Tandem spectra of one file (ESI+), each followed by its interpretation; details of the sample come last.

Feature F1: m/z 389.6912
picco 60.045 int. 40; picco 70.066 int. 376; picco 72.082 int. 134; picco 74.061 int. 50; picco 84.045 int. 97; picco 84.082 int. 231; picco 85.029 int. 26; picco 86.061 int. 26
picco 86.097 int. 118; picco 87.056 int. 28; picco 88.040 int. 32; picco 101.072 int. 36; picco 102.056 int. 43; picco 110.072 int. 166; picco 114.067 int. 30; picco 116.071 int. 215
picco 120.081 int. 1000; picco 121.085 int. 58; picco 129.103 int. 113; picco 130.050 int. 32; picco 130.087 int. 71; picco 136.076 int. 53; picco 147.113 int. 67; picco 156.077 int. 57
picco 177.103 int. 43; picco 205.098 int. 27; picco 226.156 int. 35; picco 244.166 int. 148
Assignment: By mass alone: 156.077 C6H10N3O2+, 147.113 C6H15N2O2+, 129.103 C6H13N2O+, 120.081 C8H10N+, 116.071 C5H10NO2+, 110.072 C5H8N3+, 86.097 C5H12N+, 84.082 C5H10N+, 84.045 C4H6NO+, 74.061 C3H8NO+, 72.082 C4H10N+, 70.066 C4H8N+. Possible markers: 120.081 (phenylalanine immonium), 110.072 (histidine immonium), 84.082 (lysine or pipecolate immonium). No formula scored well. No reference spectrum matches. RT 426 s.

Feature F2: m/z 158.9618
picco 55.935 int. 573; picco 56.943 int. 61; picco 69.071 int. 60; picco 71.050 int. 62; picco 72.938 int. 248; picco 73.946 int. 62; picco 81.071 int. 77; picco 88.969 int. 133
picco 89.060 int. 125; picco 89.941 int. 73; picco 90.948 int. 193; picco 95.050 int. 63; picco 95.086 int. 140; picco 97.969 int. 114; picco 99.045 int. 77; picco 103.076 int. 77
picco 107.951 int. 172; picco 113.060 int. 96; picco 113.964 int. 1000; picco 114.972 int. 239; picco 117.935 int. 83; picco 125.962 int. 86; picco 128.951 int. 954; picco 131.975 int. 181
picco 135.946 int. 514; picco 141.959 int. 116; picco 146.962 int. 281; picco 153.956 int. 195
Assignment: Likely inorganic or metal-containing ion. RT 426 s.

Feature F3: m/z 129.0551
picco 55.019 int. 82 = C3H3O+ (C3H6O2 lost); picco 55.055 int. 623 = C4H7+ (C2H2O3 lost); picco 55.935 int. 84; picco 57.035 int. 45 = C3H5O+ (C3H4O2 lost); picco 57.071 int. 68 = C4H9+ (C2O3 lost); picco 59.050 int. 157 = C3H7O+ (C3H2O2 lost); picco 67.055 int. 52 = C5H7+ (CH2O3 lost); picco 69.034 int. 44 = C4H5O+ (C2H4O2 lost)
picco 69.071 int. 1000; picco 71.050 int. 243 = C4H7O+ (C2H2O2 lost); picco 71.086 int. 47; picco 73.066 int. 74 = C4H9O+ (C2O2 lost); picco 83.050 int. 242 = C5H7O+ (CH2O2 lost); picco 83.086 int. 894; picco 84.045 int. 91; picco 85.029 int. 28
picco 85.065 int. 40; picco 87.045 int. 62 = C4H7O2+ (C2H2O lost); picco 87.081 int. 51; picco 91.055 int. 30; picco 93.071 int. 80; picco 101.060 int. 89 = C5H9O2+ (CO lost); picco 111.045 int. 480 = C6H7O2+ (H2O lost); picco 111.056 int. 99
picco 111.081 int. 295; picco 111.117 int. 63; picco 114.972 int. 30; picco 129.055 int. 59 = precursor
Assignment: C6H9O3+; most likely C6H8O3 as [M+H]+. No structure assigned. RT 427 s.

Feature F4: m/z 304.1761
picco 55.055 int. 92 = C4H7+; picco 69.071 int. 57 = C5H9+; picco 70.066 int. 449; picco 72.082 int. 790; picco 73.085 int. 37; picco 74.061 int. 62; picco 84.045 int. 50; picco 84.082 int. 206
picco 86.097 int. 1000; picco 87.100 int. 50; picco 88.040 int. 41; picco 110.072 int. 349; picco 114.067 int. 67; picco 116.071 int. 251; picco 129.103 int. 64; picco 130.050 int. 39
picco 130.087 int. 50; picco 156.077 int. 64; picco 167.093 int. 36; picco 173.129 int. 53; picco 175.120 int. 98; picco 185.166 int. 92; picco 195.088 int. 74; picco 199.181 int. 57
picco 201.124 int. 100; picco 235.120 int. 46 = C10H19O6+ (C4H7N lost); picco 275.127 int. 35; picco 293.141 int. 54
Assignment: Ion formula probably C14H26NO6+. This spectrum alone may not be enough to confirm it. RT 429 s.

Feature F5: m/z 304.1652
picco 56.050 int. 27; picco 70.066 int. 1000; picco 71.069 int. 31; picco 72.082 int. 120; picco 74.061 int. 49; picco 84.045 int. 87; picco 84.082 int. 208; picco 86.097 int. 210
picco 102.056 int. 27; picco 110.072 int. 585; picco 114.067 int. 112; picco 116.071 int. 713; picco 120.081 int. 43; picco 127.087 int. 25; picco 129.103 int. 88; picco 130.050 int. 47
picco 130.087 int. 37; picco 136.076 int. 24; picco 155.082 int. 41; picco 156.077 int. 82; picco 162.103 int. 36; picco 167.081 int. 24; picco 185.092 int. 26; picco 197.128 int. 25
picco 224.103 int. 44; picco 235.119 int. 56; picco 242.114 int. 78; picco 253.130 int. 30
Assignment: By mass alone: 156.077 C6H10N3O2+, 116.071 C5H10NO2+, 114.067 C4H8N3O+, 110.072 C5H8N3+, 86.097 C5H12N+, 84.082 C5H10N+, 84.045 C4H6NO+, 72.082 C4H10N+, 70.066 C4H8N+. Possible markers: 110.072 (histidine immonium), 86.097 (leucine or isoleucine immonium), 84.082 (lysine or pipecolate immonium). Candidate ion formulas, none certain: C16H22N3O3+, score 0.11. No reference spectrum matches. RT 435 s.

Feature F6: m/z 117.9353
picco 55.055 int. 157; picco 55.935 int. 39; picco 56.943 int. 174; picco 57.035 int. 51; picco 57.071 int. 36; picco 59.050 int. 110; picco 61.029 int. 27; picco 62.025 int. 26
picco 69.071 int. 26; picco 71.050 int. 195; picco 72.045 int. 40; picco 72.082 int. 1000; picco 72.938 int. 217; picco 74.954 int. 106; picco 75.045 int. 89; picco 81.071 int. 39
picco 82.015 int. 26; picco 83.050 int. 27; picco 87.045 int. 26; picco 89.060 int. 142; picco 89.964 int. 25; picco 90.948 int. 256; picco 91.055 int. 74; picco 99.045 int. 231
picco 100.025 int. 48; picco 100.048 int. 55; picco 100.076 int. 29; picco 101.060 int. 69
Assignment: No formula scored well. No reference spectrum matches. RT 424 s.

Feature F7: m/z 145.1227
picco 55.055 int. 167 = C4H7+ (C4H10O2 lost); picco 57.035 int. 220 = C3H5O+ (C5H12O lost); picco 57.071 int. 312 = C4H9+ (C4H8O2 lost); picco 62.930 int. 186; picco 67.055 int. 141 = C5H7+ (C3H10O2 lost); picco 69.035 int. 167 = C4H5O+ (C4H12O lost); picco 69.071 int. 166 = C5H9+ (C3H8O2 lost); picco 71.050 int. 295 = C4H7O+ (C4H10O lost)
picco 72.082 int. 136; picco 81.071 int. 497 = C6H9+ (C2H8O2 lost); picco 82.939 int. 288; picco 83.086 int. 122 = C6H11+ (C2H6O2 lost); picco 85.029 int. 521; picco 85.066 int. 247 = C5H9O+ (C3H8O lost); picco 87.045 int. 127 = C4H7O2+ (C4H10 lost); picco 89.060 int. 545
picco 99.045 int. 213; picco 99.081 int. 348 = C6H11O+ (C2H6O lost); picco 100.949 int. 152; picco 103.076 int. 251 = C5H11O2+ (C3H6 lost); picco 103.956 int. 157; picco 109.065 int. 160; picco 109.102 int. 203 = C8H13+ (2 H2O lost); picco 121.967 int. 1000
picco 126.973 int. 112; picco 127.076 int. 248; picco 127.112 int. 206 = C8H15O+ (H2O lost); picco 145.123 int. 180 = precursor
Assignment: C8H17O2+; most likely C8H16O2 as [M+H]+. No structure assigned. RT 427 s.
Structure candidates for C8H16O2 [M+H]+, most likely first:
octanoate, CCCCCCCC(=O)O (0.25)
5-Methylheptanoic acid, CCC(C)CCCC(=O)O (0.05)
other (0.70)

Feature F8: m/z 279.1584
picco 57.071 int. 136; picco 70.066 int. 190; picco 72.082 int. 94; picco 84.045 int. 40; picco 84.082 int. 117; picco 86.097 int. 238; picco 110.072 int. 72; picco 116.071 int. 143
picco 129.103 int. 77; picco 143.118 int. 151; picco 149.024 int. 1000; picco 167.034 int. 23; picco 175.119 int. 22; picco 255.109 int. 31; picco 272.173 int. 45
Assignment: By mass alone: 116.071 C5H10NO2+, 110.072 C5H8N3+, 86.097 C5H12N+, 84.082 C5H10N+, 72.082 C4H10N+, 70.066 C4H8N+, 57.071 C4H9+. Possible markers: 86.097 (leucine or isoleucine immonium), 70.066 (proline immonium). Candidate ion formulas, none certain: C10H24N4O3P+, score 0.14. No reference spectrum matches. RT 436 s.

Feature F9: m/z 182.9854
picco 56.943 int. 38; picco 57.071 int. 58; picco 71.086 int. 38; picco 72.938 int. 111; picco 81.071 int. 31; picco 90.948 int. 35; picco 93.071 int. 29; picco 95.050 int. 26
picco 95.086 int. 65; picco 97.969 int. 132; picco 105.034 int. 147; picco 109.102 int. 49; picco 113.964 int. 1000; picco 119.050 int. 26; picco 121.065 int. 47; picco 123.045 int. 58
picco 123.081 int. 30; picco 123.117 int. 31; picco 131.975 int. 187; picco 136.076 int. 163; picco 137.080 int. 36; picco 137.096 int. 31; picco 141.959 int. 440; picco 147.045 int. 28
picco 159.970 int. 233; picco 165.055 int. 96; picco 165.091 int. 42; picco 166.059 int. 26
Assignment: Likely inorganic or metal-containing ion. A better scan would help confirm this. RT 423 s.

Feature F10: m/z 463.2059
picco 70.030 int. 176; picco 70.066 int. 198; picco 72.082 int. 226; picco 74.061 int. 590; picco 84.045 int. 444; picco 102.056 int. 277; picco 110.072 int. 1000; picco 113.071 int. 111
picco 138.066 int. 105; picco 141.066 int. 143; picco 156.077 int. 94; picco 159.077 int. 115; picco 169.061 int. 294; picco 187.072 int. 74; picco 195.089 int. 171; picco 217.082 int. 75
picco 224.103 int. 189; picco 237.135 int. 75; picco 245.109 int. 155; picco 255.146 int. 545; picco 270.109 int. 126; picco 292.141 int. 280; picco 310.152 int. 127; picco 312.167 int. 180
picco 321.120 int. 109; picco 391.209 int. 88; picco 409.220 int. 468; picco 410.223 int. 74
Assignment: By mass alone: 169.061 C7H9N2O3+, 159.077 C6H11N2O3+, 156.077 C6H10N3O2+, 141.066 C6H9N2O2+, 138.066 C6H8N3O+, 113.071 C5H9N2O+, 110.072 C5H8N3+, 102.056 C4H8NO2+, 84.045 C4H6NO+, 74.061 C3H8NO+, 72.082 C4H10N+, 70.066 C4H8N+, 70.030 C3H4NO+. Possible markers: 110.072 (histidine immonium), 84.045 (glutamate or glutamine fragment), 70.066 (proline immonium). Candidate ion formulas, none certain: C19H32KN6O5+, score 0.10. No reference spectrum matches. RT 426 s.

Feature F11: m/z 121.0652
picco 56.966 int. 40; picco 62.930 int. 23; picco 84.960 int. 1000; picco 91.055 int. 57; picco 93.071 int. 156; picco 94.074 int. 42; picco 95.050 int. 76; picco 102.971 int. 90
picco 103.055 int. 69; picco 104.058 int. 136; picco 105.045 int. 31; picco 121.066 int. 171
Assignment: Composition C8H9O+; not identified further. A better scan would help confirm this. Some main peaks are unassigned, so the spectrum may be mixed. RT 425 s.

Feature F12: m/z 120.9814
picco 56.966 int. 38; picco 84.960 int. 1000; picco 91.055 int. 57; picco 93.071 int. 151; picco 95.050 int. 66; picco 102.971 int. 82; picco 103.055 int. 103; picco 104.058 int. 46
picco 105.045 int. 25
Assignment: Likely inorganic or metal-containing ion. RT 427 s.

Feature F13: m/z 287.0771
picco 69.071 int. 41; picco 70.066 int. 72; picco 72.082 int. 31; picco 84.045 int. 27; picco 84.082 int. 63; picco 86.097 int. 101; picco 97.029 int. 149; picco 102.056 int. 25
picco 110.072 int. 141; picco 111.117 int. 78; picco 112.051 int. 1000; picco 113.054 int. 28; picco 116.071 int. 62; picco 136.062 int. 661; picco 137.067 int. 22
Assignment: By mass alone: 116.071 C5H10NO2+, 112.051 C4H6N3O+, 110.072 C5H8N3+, 97.029 C5H5O2+, 86.097 C5H12N+, 84.082 C5H10N+, 70.066 C4H8N+. No formula scored well. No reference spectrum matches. RT 425 s.

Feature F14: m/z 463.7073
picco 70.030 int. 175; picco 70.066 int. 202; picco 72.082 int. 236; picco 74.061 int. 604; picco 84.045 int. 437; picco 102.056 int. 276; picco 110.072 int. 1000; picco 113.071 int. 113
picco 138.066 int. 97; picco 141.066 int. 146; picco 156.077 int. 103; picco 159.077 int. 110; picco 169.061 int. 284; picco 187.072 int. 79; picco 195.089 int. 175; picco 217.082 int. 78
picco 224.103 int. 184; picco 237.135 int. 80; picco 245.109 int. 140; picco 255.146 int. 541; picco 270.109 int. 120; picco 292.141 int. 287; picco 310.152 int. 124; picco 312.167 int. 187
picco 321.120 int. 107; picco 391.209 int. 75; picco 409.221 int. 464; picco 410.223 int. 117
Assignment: By mass alone: 169.061 C7H9N2O3+, 159.077 C6H11N2O3+, 156.077 C6H10N3O2+, 141.066 C6H9N2O2+, 138.066 C6H8N3O+, 113.071 C5H9N2O+, 110.072 C5H8N3+, 102.056 C4H8NO2+, 84.045 C4H6NO+, 74.061 C3H8NO+, 72.082 C4H10N+, 70.066 C4H8N+, 70.030 C3H4NO+. Possible markers: 110.072 (histidine immonium), 84.045 (glutamate or glutamine fragment), 70.066 (proline immonium). No formula scored well. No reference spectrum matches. RT 426 s.

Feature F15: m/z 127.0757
picco 55.055 int. 113 = C4H7+ (C3H4O2 lost); picco 57.035 int. 219 = C3H5O+ (C4H6O lost); picco 57.071 int. 201 = C4H9+ (C3H2O2 lost); picco 64.928 int. 71; picco 67.055 int. 470 = C5H7+ (C2H4O2 lost); picco 67.936 int. 73; picco 69.034 int. 87 = C4H5O+ (C3H6O lost); picco 69.071 int. 216 = C5H9+ (C2H2O2 lost)
picco 71.050 int. 296 = C4H7O+ (C3H4O lost); picco 79.055 int. 208 = C6H7+ (CH4O2 lost); picco 81.034 int. 142 = C5H5O+ (C2H6O lost); picco 81.071 int. 1000 = C6H9+ (CH2O2 lost); picco 82.066 int. 86; picco 82.939 int. 66; picco 83.050 int. 170 = C5H7O+ (C2H4O lost); picco 83.086 int. 70 = C6H11+ (CO2 lost)
picco 85.029 int. 74 = C4H5O2+ (C3H6 lost); picco 85.066 int. 433 = C5H9O+ (C2H2O lost); picco 90.941 int. 124; picco 99.004 int. 115; picco 99.045 int. 60 = C5H7O2+ (C2H4 lost); picco 99.081 int. 160 = C6H11O+ (CO lost); picco 108.952 int. 83; picco 109.029 int. 167
picco 109.065 int. 393 = C7H9O+ (H2O lost); picco 109.102 int. 891; picco 110.024 int. 154; picco 127.076 int. 266 = precursor
Assignment: C7H11O2+; most likely C7H10O2 as [M+H]+. No structure assigned. RT 424 s.

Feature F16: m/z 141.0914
picco 55.055 int. 125 = C4H7+ (C4H6O2 lost); picco 56.943 int. 275; picco 57.034 int. 197 = C3H5O+ (C5H8O lost); picco 57.071 int. 159 = C4H9+ (C4H4O2 lost); picco 67.055 int. 396 = C5H7+ (C3H6O2 lost); picco 71.050 int. 197 = C4H7O+ (C4H6O lost); picco 71.086 int. 77 = C5H11+ (C3H2O2 lost); picco 72.938 int. 229
picco 79.055 int. 148 = C6H7+ (C2H6O2 lost); picco 81.071 int. 611 = C6H9+ (C2H4O2 lost); picco 83.050 int. 76 = C5H7O+ (C3H6O lost); picco 83.086 int. 116 = C6H11+ (C2H2O2 lost); picco 85.029 int. 81 = C4H5O2+ (C4H8 lost); picco 85.066 int. 78 = C5H9O+ (C3H4O lost); picco 90.948 int. 105; picco 95.050 int. 289 = C6H7O+ (C2H6O lost)
picco 95.086 int. 990 = C7H11+ (CH2O2 lost); picco 97.066 int. 176 = C6H9O+ (C2H4O lost); picco 97.969 int. 134; picco 99.045 int. 147 = C5H7O2+ (C3H6 lost); picco 99.081 int. 91 = C6H11O+ (C2H2O lost); picco 113.964 int. 1000; picco 123.045 int. 110; picco 123.081 int. 234 = C8H11O+ (H2O lost)
picco 123.117 int. 215; picco 126.972 int. 81; picco 131.975 int. 149; picco 141.091 int. 265 = precursor
Assignment: C8H13O2+; most likely C8H12O2 as [M+H]+. No structure assigned. RT 426 s.

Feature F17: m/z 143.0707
picco 54.035 int. 166; picco 55.055 int. 814 = C4H7+ (C3H4O3 lost); picco 57.071 int. 133 = C4H9+ (C3H2O3 lost); picco 59.050 int. 128 = C3H7O+ (C4H4O2 lost); picco 62.930 int. 75; picco 67.055 int. 91 = C5H7+ (C2H4O3 lost); picco 69.034 int. 116 = C4H5O+ (C3H6O2 lost); picco 69.071 int. 819 = C5H9+ (C2H2O3 lost)
picco 71.050 int. 199 = C4H7O+ (C3H4O2 lost); picco 73.066 int. 90 = C4H9O+ (C3H2O2 lost); picco 79.055 int. 183 = C6H7+ (CH2O2 + H2O lost); picco 80.940 int. 379; picco 81.071 int. 174 = C6H9+ (CH2O3 lost); picco 83.050 int. 229 = C5H7O+ (C2H4O2 lost); picco 83.086 int. 797; picco 84.045 int. 102
picco 84.960 int. 751; picco 85.066 int. 143 = C5H9O+ (C2H2O2 lost); picco 97.040 int. 110; picco 97.065 int. 787 = C6H9O+ (CH2O2 lost); picco 97.102 int. 1000; picco 98.951 int. 159; picco 107.086 int. 221; picco 120.024 int. 135
picco 125.060 int. 307 = C7H9O2+ (H2O lost); picco 125.071 int. 261; picco 125.097 int. 378; picco 143.071 int. 126 = precursor
Assignment: C7H11O3+; most likely C7H10O3 as [M+H]+. No structure assigned. RT 425 s.

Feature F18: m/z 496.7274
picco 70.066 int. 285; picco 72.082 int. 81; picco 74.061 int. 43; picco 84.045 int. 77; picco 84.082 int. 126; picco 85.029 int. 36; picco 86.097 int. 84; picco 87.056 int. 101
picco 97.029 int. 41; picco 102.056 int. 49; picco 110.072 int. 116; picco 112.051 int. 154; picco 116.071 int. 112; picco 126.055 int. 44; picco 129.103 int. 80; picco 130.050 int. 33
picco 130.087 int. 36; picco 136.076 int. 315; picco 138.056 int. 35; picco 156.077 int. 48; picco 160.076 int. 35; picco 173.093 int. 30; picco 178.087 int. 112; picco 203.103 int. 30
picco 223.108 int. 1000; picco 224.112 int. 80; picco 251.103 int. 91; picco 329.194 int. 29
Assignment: By mass alone: 129.103 C6H13N2O+, 116.071 C5H10NO2+, 112.051 C4H6N3O+, 110.072 C5H8N3+, 87.056 C3H7N2O+, 86.097 C5H12N+, 84.082 C5H10N+, 84.045 C4H6NO+, 72.082 C4H10N+, 70.066 C4H8N+. Possible markers: 70.066 (proline immonium). No formula scored well. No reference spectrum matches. RT 430 s.

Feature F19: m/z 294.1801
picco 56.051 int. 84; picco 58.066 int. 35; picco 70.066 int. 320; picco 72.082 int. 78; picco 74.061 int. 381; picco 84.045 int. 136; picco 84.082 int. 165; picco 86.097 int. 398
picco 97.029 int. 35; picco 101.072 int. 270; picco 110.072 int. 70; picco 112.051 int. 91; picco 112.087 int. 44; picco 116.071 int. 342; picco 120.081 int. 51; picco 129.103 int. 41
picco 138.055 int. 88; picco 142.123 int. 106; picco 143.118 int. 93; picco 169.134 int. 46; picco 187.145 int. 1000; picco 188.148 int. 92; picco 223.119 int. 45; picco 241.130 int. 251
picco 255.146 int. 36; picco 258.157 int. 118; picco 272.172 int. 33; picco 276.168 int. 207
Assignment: By mass alone: 142.123 C8H16NO+, 120.081 C8H10N+, 116.071 C5H10NO2+, 112.051 C4H6N3O+, 110.072 C5H8N3+, 101.072 C4H9N2O+, 86.097 C5H12N+, 84.082 C5H10N+, 84.045 C4H6NO+, 74.061 C3H8NO+, 72.082 C4H10N+, 70.066 C4H8N+, 56.051 C3H6N+. Possible markers: 86.097 (leucine or isoleucine immonium), 84.082 (lysine or pipecolate immonium), 70.066 (proline immonium). No formula scored well. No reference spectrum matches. RT 425 s.

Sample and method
Organism or sample type: Mus musculus
MS platform: Q-Exactive
Study design: Fecal samples of C57BL/6 mice exposed to cadmium or arsenic in drinking water for two weeks, with controls.
Material: feces
Medium: drinking water
Method: nanoLC Q-Exactive positive DDA
Time: 2 weeks exposure
Strain: C57BL/6
Study: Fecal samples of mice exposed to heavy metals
